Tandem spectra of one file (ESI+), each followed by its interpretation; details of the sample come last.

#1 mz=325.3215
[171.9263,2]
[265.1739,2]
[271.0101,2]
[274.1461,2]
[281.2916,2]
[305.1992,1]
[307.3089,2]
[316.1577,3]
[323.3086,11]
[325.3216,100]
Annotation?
The ion is C20H41N2O+. This scan alone may not settle the call. tR 343 s.

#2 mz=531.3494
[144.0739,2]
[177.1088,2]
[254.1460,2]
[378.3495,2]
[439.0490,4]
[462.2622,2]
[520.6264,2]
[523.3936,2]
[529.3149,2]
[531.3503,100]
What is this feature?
Best ion formula, uncertain: C26H52NaO9+. Another ion of the same compound would help confirm this. tR 367 s.

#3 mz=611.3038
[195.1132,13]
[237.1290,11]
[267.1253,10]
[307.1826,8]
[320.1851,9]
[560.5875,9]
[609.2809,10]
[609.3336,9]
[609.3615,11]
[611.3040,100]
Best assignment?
Best ion formula, uncertain: C29H48NaO12+. This scan alone may not settle the call. tR 292 s.

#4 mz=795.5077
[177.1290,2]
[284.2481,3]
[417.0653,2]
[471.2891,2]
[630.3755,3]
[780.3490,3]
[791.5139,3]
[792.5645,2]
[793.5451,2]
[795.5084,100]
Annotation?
The ion is C38H76NaO15+. Another ion of the same compound would help confirm this. tR 364 s.

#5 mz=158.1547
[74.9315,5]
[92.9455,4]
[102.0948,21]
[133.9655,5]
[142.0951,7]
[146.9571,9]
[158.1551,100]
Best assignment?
The ion is C9H20NO+. This scan alone may not settle the call. tR 247 s.

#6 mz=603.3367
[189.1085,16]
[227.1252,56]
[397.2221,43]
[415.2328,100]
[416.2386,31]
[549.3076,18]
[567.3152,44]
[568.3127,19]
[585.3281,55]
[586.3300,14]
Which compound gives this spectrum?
Best ion formula, uncertain: C30H51O12+. Another ion of the same compound would help confirm this. (p = 0.89). tR 304 s.
Fragment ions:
397.2221: C21H33O7+
415.2328: C21H35O8+
567.3152: C30H47O10+ (loss of 2 H2O)
585.3281: C30H49O11+ (loss of H2O)

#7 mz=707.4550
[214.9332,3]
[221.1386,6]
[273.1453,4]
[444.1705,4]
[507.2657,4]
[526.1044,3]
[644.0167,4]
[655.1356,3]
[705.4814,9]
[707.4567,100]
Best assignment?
Best ion formula, uncertain: C34H68NaO13+. This scan alone may not settle the call. tR 366 s.

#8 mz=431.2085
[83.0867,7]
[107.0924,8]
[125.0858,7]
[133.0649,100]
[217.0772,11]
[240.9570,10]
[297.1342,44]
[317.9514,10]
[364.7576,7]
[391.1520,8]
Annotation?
Best ion formula, uncertain: C24H31O7+. This scan alone may not settle the call. (p = 0.78). tR 285 s.
Fragment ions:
133.0649: C9H9O+

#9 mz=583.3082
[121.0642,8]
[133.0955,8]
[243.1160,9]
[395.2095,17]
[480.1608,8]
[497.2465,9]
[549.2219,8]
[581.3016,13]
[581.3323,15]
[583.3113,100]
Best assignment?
The ion is C28H48NaO11+. Another ion of the same compound would help confirm this. tR 287 s.

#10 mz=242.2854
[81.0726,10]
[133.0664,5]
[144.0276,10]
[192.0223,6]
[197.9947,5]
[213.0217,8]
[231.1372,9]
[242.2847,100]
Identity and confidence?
Best ion formula, uncertain: C16H36N+. This scan alone may not settle the call. tR 352 s.

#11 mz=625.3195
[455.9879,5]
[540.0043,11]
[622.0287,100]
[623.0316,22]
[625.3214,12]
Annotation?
Best ion formula, uncertain: C30H50NaO12+. Another ion of the same compound would help confirm this. Some main peaks are unassigned, so the spectrum may be mixed. tR 304 s.

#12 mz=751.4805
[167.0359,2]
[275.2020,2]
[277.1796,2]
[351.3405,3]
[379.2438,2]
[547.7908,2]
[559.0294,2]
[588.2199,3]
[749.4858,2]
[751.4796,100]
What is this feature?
Best ion formula, uncertain: C36H72NaO14+. This scan alone may not settle the call. tR 365 s.

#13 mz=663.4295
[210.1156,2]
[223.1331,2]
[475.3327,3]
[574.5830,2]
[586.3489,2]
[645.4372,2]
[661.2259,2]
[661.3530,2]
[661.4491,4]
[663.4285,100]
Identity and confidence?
Best ion formula, uncertain: C32H64NaO12+. Another ion of the same compound would help confirm this. tR 366 s.

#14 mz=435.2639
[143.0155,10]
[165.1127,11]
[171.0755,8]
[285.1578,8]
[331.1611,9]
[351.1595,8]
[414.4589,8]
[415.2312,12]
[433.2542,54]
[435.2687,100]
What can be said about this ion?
Low-mass fragments fit 171.0755 C7H11N2O3+. No confident formula. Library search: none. tR 259 s.

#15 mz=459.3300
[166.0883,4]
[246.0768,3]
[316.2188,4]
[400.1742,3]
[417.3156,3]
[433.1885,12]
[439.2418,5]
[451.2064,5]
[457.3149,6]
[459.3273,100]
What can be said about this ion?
The ion is C23H48NaO7+. Another ion of the same compound would help confirm this. tR 364 s.

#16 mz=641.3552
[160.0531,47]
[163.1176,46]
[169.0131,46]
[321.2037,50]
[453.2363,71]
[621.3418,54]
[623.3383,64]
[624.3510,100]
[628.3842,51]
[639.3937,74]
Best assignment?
Best ion formula, uncertain: C33H53O12+. Another ion of the same compound would help confirm this. Some main peaks are unassigned, so the spectrum may be mixed. tR 324 s.

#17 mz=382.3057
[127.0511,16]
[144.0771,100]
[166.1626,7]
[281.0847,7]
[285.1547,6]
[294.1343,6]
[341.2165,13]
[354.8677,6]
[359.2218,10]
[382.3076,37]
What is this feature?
Best ion formula, uncertain: C21H40N3O3+. This scan alone may not settle the call. (p = 0.81). tR 359 s.
Fragment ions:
144.0771: C5H10N3O2+
382.3076: C21H40N3O3+ precursor

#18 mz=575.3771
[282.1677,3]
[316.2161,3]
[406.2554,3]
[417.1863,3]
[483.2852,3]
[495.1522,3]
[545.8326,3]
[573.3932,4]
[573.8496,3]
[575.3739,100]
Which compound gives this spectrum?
Best ion formula, uncertain: C28H56NaO10+. This scan alone may not settle the call. tR 367 s.

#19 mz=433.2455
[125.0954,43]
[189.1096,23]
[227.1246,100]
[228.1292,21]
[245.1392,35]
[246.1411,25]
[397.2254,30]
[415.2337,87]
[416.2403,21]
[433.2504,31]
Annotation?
Best ion formula, uncertain: C21H37O9+. This scan alone may not settle the call. tR 251 s.

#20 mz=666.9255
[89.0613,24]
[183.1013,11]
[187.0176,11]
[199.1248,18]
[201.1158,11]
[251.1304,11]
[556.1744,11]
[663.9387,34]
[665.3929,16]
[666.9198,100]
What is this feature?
No confident formula. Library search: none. tR 358 s.

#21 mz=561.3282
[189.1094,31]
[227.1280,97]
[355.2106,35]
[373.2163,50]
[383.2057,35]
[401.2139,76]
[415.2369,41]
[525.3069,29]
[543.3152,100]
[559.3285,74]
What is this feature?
The ion is C28H49O11+. This scan alone may not settle the call. tR 288 s.

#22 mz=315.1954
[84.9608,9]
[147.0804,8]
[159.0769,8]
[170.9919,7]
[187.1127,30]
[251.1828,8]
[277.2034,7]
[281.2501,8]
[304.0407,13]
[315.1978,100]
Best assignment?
No confident formula. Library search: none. tR 327 s.

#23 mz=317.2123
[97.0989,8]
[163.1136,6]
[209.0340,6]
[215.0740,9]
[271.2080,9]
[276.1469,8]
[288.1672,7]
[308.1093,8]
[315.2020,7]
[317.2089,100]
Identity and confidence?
Best ion formula, uncertain: C20H29O3+. This scan alone may not settle the call. tR 319 s.

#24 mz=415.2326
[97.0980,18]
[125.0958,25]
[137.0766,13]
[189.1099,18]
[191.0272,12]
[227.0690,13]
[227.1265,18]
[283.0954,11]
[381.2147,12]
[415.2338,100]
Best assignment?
Best ion formula, uncertain: C21H35O8+. This scan alone may not settle the call. tR 252 s.

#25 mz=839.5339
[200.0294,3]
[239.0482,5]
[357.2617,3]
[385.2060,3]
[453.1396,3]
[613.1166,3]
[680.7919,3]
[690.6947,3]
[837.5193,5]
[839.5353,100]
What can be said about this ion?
Best ion formula, uncertain: C40H80NaO16+. Another ion of the same compound would help confirm this. tR 364 s.

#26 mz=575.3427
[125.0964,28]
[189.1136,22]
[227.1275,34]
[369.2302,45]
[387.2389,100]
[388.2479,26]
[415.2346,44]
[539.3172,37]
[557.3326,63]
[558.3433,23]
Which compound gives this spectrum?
The ion is C29H51O11+. This scan alone may not settle the call. tR 299 s.

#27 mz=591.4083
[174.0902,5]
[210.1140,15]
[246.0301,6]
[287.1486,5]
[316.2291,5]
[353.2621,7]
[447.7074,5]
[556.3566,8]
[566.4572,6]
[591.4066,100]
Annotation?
The ion is C29H60NaO10+. Another ion of the same compound would help confirm this. tR 363 s.

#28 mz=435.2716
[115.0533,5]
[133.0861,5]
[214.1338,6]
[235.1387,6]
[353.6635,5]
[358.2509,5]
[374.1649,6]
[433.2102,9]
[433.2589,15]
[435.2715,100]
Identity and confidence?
Best ion formula, uncertain: C23H40NaO6+. This scan alone may not settle the call. tR 261 s.

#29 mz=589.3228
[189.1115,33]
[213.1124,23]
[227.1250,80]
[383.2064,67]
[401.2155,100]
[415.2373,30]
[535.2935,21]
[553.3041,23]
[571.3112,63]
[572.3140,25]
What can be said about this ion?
The ion is C29H49O12+. This scan alone may not settle the call. tR 294 s.

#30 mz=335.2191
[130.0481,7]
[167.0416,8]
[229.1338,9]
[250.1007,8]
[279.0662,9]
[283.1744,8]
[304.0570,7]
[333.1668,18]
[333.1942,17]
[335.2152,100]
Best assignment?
No confident formula. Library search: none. tR 280 s.

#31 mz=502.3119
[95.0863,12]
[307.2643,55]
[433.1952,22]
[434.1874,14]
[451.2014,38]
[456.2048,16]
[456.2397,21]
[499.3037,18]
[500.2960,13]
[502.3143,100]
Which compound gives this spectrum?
Best ion formula, uncertain: C27H45NNaO6+. This scan alone may not settle the call. tR 354 s.

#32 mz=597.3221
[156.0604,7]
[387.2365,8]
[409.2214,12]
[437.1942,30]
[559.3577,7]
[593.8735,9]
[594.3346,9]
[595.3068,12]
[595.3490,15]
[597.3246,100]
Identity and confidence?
Best ion formula, uncertain: C29H50NaO11+. This scan alone may not settle the call. tR 300 s.

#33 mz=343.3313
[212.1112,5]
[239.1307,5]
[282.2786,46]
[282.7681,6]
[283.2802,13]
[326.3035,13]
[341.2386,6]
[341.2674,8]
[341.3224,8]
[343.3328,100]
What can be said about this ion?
Ion C20H43N2O2+, likely [M+H]+ of C20H42N2O2; structure open. tR 337 s.

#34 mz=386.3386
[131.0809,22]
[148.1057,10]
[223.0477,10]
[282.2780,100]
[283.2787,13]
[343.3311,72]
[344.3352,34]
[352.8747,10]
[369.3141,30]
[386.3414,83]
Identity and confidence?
Neutral losses: HNCO to 343.3311. Low-mass fragments fit 131.0809 C5H11N2O2+. No confident formula. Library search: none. tR 370 s.
